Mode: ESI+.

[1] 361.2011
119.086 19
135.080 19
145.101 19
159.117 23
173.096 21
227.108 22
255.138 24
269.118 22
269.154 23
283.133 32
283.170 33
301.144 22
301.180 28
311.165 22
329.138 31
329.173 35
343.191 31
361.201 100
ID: Composition C21H29O5+; not identified further. Eluted at 553 s.
Peak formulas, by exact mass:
- 119.086: C9H11+
- 135.080: C9H11O+
- 145.101: C11H13+
- 159.117: C12H15+
- 173.096: C12H13O+
- 227.108: C15H15O2+
- 255.138: C17H19O2+
- 269.154: C18H21O2+ loss of C3H8O3
- 283.133: C18H19O3+ loss of C3H10O2
- 283.170: C19H23O2+ loss of C2H6O3
- 301.144: C18H21O4+ loss of C3H8O
- 301.180: C19H25O3+ loss of C2H4O2
- 311.165: C20H23O3+ loss of CH6O2
- 343.191: C21H27O4+ loss of H2O
- 361.201: precursor

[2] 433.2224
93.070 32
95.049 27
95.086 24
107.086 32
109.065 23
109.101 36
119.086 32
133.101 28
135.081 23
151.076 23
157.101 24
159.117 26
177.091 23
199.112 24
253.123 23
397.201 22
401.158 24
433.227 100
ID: Likely formula C24H32O7 ([M+H]+, ion C24H33O7+). Eluted at 554 s.
Peak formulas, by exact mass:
- 93.070: C7H9+
- 95.049: C6H7O+
- 95.086: C7H11+
- 107.086: C8H11+
- 109.065: C7H9O+
- 109.101: C8H13+
- 119.086: C9H11+
- 133.101: C10H13+
- 135.081: C9H11O+
- 151.076: C9H11O2+
- 157.101: C12H13+
- 159.117: C12H15+
- 177.091: C11H13O2+
- 199.112: C14H15O+
- 253.123: C17H17O2+
- 397.201: C24H29O5+ loss of 2 H2O
- 433.227: precursor
Candidates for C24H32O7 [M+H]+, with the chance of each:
- Atranone T, CC1=CCC2=C(C(C)C)C(O)C(=O)OC2(C)CCC(C)=C2OC(=O)C3C2C1OC3(C)O 0.07
- Atranone F, CC(=O)OC1C(C)=CCC2C(C(C)C)=CC(=O)OC2(C)CCC(C)=C2OC(=O)CC21O 0.03
- not listed 0.90

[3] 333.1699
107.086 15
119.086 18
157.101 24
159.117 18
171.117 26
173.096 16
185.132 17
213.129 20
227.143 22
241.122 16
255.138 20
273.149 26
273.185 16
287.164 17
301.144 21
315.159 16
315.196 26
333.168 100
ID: Composition C19H25O5+; not identified further. Eluted at 555 s.
Peak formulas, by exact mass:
- 107.086: C8H11+
- 119.086: C9H11+
- 157.101: C12H13+
- 159.117: C12H15+
- 171.117: C13H15+
- 173.096: C12H13O+
- 185.132: C14H17+
- 213.129: C15H17O+
- 227.143: C16H19O+
- 241.122: C16H17O2+ loss of C3H8O3
- 255.138: C17H19O2+ loss of C2H6O3
- 273.149: C17H21O3+ loss of C2H4O2
- 287.164: C18H23O3+ loss of CH2O2
- 301.144: C18H21O4+ loss of CH4O
- 315.159: C19H23O4+ loss of H2O
- 333.168: precursor

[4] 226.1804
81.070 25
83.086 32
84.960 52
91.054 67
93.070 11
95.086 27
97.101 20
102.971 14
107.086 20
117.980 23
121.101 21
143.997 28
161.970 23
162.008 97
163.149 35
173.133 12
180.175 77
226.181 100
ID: Composition C13H24NO2+; not identified further. Eluted at 556 s.
Peak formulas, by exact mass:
- 81.070: C6H9+
- 83.086: C6H11+
- 91.054: C7H7+
- 93.070: C7H9+
- 95.086: C7H11+
- 97.101: C7H13+
- 107.086: C8H11+
- 121.101: C9H13+
- 163.149: C12H19+ loss of CH5NO2
- 173.133: C13H17+ loss of 2 H2O + NH3
- 180.175: C12H22N+ loss of CH2O2
- 226.181: precursor
Candidates, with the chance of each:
- 13-amino-13-oxotridecanoic acid, NC(=O)CCCCCCCCCCCC(=O)O as [M+H-H2O]+ (in silico) 0.07
- 12-cyanododecanoic acid, N#CCCCCCCCCCCCC(=O)O as [M+H]+ 0.04
- not listed 0.89

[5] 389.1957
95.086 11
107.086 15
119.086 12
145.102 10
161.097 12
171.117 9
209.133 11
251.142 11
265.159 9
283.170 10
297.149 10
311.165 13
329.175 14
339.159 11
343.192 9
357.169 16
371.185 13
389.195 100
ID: Composition C22H29O6+; not identified further. Eluted at 557 s.
Peak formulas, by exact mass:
- 95.086: C7H11+
- 107.086: C8H11+
- 119.086: C9H11+
- 145.102: C11H13+
- 161.097: C11H13O+
- 171.117: C13H15+
- 209.133: C16H17+
- 251.142: C18H19O+
- 265.159: C19H21O+
- 283.170: C19H23O2+
- 297.149: C19H21O3+ loss of C3H8O3
- 311.165: C20H23O3+ loss of C2H6O3
- 329.175: C20H25O4+ loss of C2H4O2
- 339.159: C21H23O4+ loss of CH6O2
- 343.192: C21H27O4+ loss of CH2O2
- 371.185: C22H27O5+ loss of H2O
- 389.195: precursor

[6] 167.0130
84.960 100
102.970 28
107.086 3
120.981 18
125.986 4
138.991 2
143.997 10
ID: Likely inorganic or metal-containing ion. Eluted at 558 s.

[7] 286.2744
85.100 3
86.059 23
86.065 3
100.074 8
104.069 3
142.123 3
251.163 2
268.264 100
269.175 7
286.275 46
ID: Composition C17H36NO2+; not identified further. A better scan would help confirm this. Eluted at 562 s.
Peak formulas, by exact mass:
- 268.264: C17H34NO+ loss of H2O
- 286.275: precursor

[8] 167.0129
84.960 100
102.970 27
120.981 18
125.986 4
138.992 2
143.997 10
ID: Likely inorganic or metal-containing ion. Eluted at 564 s.

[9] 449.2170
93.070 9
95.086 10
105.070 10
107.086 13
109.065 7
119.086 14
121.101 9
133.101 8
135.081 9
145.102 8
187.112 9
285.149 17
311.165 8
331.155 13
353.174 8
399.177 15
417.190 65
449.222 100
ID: Precursor loses CH4O to 417.190. By mass alone: 145.102 C11H13+, 135.081 C9H11O+, 133.101 C10H13+, 121.101 C9H13+, 119.086 C9H11+, 109.065 C7H9O+, 107.086 C8H11+, 105.070 C8H9+, 95.086 C7H11+, 93.070 C7H9+. Formula: undetermined. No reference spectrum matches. Eluted at 566 s.

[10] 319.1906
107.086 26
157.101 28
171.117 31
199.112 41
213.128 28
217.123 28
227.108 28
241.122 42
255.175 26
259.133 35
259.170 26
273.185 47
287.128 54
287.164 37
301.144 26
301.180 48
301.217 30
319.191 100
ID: Composition C19H27O4+; not identified further. Eluted at 569 s.
Peak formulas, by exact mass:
- 107.086: C8H11+
- 157.101: C12H13+
- 171.117: C13H15+
- 199.112: C14H15O+
- 213.128: C15H17O+
- 217.123: C14H17O2+
- 241.122: C16H17O2+ loss of C3H10O2
- 255.175: C18H23O+ loss of CH2O2 + H2O
- 259.133: C16H19O3+ loss of C3H8O
- 259.170: C17H23O2+ loss of C2H4O2
- 273.185: C18H25O2+ loss of CH2O2
- 287.164: C18H23O3+ loss of CH4O
- 301.180: C19H25O3+ loss of H2O
- 319.191: precursor

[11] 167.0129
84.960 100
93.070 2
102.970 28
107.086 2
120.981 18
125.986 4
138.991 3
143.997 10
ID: Likely inorganic or metal-containing ion. Eluted at 570 s.

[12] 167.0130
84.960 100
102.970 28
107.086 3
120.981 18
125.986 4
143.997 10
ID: Likely inorganic or metal-containing ion. Eluted at 576 s.

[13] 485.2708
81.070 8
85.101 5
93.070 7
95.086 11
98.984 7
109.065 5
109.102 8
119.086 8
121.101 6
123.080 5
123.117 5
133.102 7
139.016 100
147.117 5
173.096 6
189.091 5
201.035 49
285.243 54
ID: By mass alone: 147.117 C11H15+, 133.102 C10H13+, 123.117 C9H15+, 123.080 C8H11O+, 121.101 C9H13+, 119.086 C9H11+, 109.102 C8H13+, 109.065 C7H9O+, 95.086 C7H11+, 93.070 C7H9+, 85.101 C6H13+, 81.070 C6H9+. Formula: undetermined. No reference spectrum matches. Eluted at 578 s.

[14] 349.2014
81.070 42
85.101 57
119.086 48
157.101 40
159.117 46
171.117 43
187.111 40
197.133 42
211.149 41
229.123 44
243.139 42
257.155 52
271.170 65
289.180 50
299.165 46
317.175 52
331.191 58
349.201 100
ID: Composition C20H29O5+; not identified further. A better scan would help confirm this. Eluted at 579 s.
Peak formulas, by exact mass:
- 81.070: C6H9+
- 85.101: C6H13+
- 119.086: C9H11+
- 157.101: C12H13+
- 159.117: C12H15+
- 171.117: C13H15+
- 187.111: C13H15O+
- 197.133: C15H17+
- 211.149: C16H19+
- 229.123: C15H17O2+
- 243.139: C16H19O2+
- 271.170: C18H23O2+ loss of C2H6O3
- 289.180: C18H25O3+ loss of C2H4O2
- 299.165: C19H23O3+ loss of CH6O2
- 317.175: C19H25O4+ loss of CH4O
- 331.191: C20H27O4+ loss of H2O
- 349.201: precursor

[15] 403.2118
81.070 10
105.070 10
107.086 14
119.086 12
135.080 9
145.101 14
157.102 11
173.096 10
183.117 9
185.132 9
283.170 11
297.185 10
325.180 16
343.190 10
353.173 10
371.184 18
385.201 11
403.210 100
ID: Composition C23H31O6+; not identified further. Eluted at 580 s.
Peak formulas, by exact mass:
- 81.070: C6H9+
- 105.070: C8H9+
- 107.086: C8H11+
- 119.086: C9H11+
- 135.080: C9H11O+
- 145.101: C11H13+
- 157.102: C12H13+
- 173.096: C12H13O+
- 183.117: C14H15+
- 185.132: C14H17+
- 283.170: C19H23O2+
- 297.185: C20H25O2+
- 325.180: C21H25O3+ loss of C2H6O3
- 343.190: C21H27O4+ loss of C2H4O2
- 385.201: C23H29O5+ loss of H2O
- 403.210: precursor

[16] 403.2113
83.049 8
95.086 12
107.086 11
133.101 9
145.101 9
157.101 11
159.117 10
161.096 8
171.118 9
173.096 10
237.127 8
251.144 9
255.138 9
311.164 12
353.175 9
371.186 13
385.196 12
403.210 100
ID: Likely formula C23H30O6 ([M+H]+, ion C23H31O6+). Eluted at 589 s.
Peak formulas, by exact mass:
- 83.049: C5H7O+
- 95.086: C7H11+
- 107.086: C8H11+
- 133.101: C10H13+
- 145.101: C11H13+
- 157.101: C12H13+
- 159.117: C12H15+
- 161.096: C11H13O+
- 171.118: C13H15+
- 173.096: C12H13O+
- 237.127: C17H17O+
- 251.144: C18H19O+
- 255.138: C17H19O2+
- 311.164: C20H23O3+ loss of C3H8O3
- 353.175: C22H25O4+ loss of CH6O2
- 371.186: C22H27O5+ loss of CH4O
- 403.210: precursor
Candidates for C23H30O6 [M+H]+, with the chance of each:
- Cortisone acetate, CC(=O)OCC(=O)C1(O)CCC2C3CCC4=CC(=O)CCC4(C)C3C(=O)CC21C 0.16
- COC(=O)CC(=O)C1(O)CCC2C3CCC4=CC(=O)CCC4(C)C3C(=O)CC21C 0.04
- not listed 0.80

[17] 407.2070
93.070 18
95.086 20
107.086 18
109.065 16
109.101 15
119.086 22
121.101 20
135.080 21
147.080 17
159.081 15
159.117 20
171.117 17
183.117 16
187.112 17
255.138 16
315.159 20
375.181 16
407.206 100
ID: Likely formula C22H30O7 ([M+H]+, ion C22H31O7+). Eluted at 590 s.
Peak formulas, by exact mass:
- 93.070: C7H9+
- 95.086: C7H11+
- 107.086: C8H11+
- 109.065: C7H9O+
- 109.101: C8H13+
- 119.086: C9H11+
- 121.101: C9H13+
- 135.080: C9H11O+
- 147.080: C10H11O+
- 159.081: C11H11O+
- 159.117: C12H15+
- 171.117: C13H15+
- 183.117: C14H15+
- 187.112: C13H15O+
- 255.138: C17H19O2+
- 315.159: C19H23O4+ loss of C3H8O3
- 375.181: C21H27O6+ loss of CH4O
- 407.206: precursor

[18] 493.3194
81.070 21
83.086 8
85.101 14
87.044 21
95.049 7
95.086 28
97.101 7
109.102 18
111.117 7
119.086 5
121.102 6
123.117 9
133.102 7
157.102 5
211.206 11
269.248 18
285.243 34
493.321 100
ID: Tentative formulas, best first: C25H49O7S+ (score 0.83, explains 97%). The first would be C25H48O7S as [M+H]+. Assuming C25H49O7S+: fragments: 285.243 C17H33O3+, 269.248 C17H33O2+, 211.206 C14H27O+, 157.102 C12H13+, 133.102 C10H13+, 123.117 C9H15+, 121.102 C9H13+, 119.086 C9H11+, 111.117 C8H15+, 109.102 C8H13+, 97.101 C7H13+, 95.086 C7H11+, 95.049 C6H7O+, 87.044 C4H7O2+, 85.101 C6H13+, 83.086 C6H11+, 81.070 C6H9+. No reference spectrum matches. Eluted at 608 s.

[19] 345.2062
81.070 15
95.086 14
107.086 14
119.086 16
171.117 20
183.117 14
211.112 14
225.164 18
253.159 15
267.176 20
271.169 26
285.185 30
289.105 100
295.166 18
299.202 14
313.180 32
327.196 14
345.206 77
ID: Composition C21H29O4+; not identified further. Eluted at 616 s.
Peak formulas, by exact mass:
- 81.070: C6H9+
- 95.086: C7H11+
- 107.086: C8H11+
- 119.086: C9H11+
- 171.117: C13H15+
- 183.117: C14H15+
- 211.112: C15H15O+
- 225.164: C17H21+
- 253.159: C18H21O+ loss of C3H8O3
- 267.176: C19H23O+ loss of C2H6O3
- 271.169: C18H23O2+ loss of C3H6O2
- 285.185: C19H25O2+ loss of C2H4O2
- 313.180: C20H25O3+ loss of CH4O
- 327.196: C21H27O3+ loss of H2O
- 345.206: precursor

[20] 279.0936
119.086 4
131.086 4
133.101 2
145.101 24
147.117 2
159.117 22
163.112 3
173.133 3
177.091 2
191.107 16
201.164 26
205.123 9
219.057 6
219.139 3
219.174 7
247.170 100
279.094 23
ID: Composition C18H16OP+; not identified further. Much of the strong signal is not assigned to this ion. Eluted at 622 s.

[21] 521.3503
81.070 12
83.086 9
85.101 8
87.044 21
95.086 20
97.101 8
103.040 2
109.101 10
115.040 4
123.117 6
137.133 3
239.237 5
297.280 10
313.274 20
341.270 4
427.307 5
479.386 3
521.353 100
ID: By mass alone: 137.133 C10H17+, 123.117 C9H15+, 115.040 C5H7O3+, 109.101 C8H13+, 103.040 C4H7O3+, 97.101 C7H13+, 95.086 C7H11+, 87.044 C4H7O2+, 85.101 C6H13+, 83.086 C6H11+, 81.070 C6H9+. Tentative formulas, best first: C27H53O7S+ (score 0.09, explains 97%). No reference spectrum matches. Eluted at 644 s.

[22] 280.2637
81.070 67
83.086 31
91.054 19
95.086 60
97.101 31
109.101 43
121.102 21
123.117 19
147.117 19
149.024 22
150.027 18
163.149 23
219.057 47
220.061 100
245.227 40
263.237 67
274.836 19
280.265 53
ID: Composition C18H34NO+; not identified further. Likely class: Fatty Acyls. A better scan would help confirm this. Eluted at 659 s.
Peak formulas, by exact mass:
- 81.070: C6H9+
- 83.086: C6H11+
- 91.054: C7H7+
- 95.086: C7H11+
- 97.101: C7H13+
- 109.101: C8H13+
- 121.102: C9H13+
- 123.117: C9H15+
- 147.117: C11H15+
- 163.149: C12H19+
- 245.227: C18H29+ loss of H2O + NH3
- 263.237: C18H31O+ loss of NH3
- 280.265: precursor

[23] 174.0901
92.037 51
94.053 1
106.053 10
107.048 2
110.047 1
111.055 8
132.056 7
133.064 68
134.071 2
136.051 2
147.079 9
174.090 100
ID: Precursor loses HCN to 147.079. By mass alone: 132.056 C7H6N3+. Formula: undetermined. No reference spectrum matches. Eluted at 661 s.

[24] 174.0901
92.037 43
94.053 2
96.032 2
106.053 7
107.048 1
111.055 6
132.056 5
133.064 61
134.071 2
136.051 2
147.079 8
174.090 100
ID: Precursor loses HCN to 147.079. By mass alone: 132.056 C7H6N3+. Formula: undetermined. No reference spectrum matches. Eluted at 667 s.

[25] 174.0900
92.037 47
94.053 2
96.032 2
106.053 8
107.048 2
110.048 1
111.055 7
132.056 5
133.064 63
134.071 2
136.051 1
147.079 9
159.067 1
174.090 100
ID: Precursor loses HCN to 147.079. By mass alone: 132.056 C7H6N3+. Formula: undetermined. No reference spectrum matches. Eluted at 673 s.

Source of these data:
Source given for the study: environmental samples
Mass spectrometer: Q Exactive
Preparation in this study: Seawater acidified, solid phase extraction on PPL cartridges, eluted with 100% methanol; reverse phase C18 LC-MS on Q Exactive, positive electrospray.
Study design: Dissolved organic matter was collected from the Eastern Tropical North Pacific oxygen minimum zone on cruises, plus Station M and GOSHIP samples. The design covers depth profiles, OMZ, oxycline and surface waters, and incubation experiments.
Extract: solid phase extraction (PPL), methanol
Method: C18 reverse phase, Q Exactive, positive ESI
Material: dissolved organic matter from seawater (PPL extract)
Data set: Lab ETNP 2017 and 2018
